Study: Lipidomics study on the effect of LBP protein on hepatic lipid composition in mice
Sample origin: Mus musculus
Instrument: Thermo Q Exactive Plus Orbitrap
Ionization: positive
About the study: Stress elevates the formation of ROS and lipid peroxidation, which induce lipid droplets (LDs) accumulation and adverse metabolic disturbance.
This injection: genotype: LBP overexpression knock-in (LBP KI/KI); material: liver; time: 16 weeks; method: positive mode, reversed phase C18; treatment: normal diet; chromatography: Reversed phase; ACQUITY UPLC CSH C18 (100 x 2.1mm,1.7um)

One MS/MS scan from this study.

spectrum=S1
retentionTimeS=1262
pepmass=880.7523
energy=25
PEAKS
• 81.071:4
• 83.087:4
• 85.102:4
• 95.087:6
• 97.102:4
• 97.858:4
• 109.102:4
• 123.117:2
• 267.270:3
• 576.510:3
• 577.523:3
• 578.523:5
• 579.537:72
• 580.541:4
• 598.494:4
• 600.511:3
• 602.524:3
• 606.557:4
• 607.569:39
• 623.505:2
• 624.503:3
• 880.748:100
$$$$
Best ion formula, uncertain: C55H100NaO6+. The spectrum may be mixed.
